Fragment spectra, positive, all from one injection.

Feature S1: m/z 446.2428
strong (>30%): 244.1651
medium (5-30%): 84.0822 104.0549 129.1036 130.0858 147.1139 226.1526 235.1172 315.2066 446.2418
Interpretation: Ion C19H36N5O5S+, likely [M+H]+ of C19H35N5O5S; structure open. Class: Polypeptides. This scan alone may not settle the call. RT 0.5 min.
Ranked candidates for C19H35N5O5S [M+H]+: CSCCC(N)C(=O)NC(C)C(=O)N1CCCC1C(=O)NC(CCCCN)C(=O)O (in silico) (19%); something else (81%)
Peaks: 130.0858 C6H12NO2+; 226.1526 C11H20N3O2+; 235.1172 C11H15N4O2+; 244.1651 C11H22N3O3+; 315.2066 C16H31N2O2S+; 446.2418 C19H36N5O5S+ (precursor)

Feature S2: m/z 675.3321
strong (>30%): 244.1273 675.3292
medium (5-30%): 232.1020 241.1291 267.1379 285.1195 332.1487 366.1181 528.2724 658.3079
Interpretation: Formula: undetermined. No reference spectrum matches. RT 2.6 min.

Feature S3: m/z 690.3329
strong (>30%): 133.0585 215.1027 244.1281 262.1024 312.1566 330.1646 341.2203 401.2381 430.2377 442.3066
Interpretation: Ion formula probably C28H48N7O13+. This scan alone may not settle the call. RT 2.8 min.
Peaks: 341.2203 C21H29N2O2+; 442.3066 C26H40N3O3+

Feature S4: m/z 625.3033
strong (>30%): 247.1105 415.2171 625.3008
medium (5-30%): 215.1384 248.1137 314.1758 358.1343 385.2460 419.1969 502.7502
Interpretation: Formula: undetermined. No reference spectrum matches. RT 3.0 min.

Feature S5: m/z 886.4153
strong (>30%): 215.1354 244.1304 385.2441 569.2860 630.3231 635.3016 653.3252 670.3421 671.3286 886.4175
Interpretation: Ion C37H60N9O16+, likely [M+H]+ of C37H59N9O16; structure open. This scan alone may not settle the call. RT 3.2 min.

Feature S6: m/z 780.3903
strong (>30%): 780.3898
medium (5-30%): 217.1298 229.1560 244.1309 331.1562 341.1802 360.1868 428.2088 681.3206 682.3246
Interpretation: Ion C37H55N7NaO10+, likely [M+Na]+ of C37H55N7O10; structure open. This ion alone may not settle the call. RT 4.0 min.

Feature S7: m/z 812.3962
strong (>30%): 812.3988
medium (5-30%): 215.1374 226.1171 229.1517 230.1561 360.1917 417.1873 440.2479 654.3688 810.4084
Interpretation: Ion formula probably C41H55N7NaO9+. This ion alone may not settle the call. RT 4.2 min.
Peaks: 229.1517 C9H22N2NaO3+; 230.1561 C7H21N5NaO2+; 812.3988 C41H55N7NaO9+ (precursor)

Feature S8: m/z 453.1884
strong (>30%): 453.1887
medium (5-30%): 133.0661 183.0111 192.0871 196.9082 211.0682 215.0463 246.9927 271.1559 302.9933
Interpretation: Ion formula probably C24H30NaO7+. This ion alone may not settle the call. RT 5.9 min.

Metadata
Study organism: Homo sapiens
MS platform: maXis
Preparation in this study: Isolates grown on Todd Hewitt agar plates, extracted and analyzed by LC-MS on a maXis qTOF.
Medium: Todd Hewitt agar
Material: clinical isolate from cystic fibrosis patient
Study: CF Strains Todd Hewitt Agar
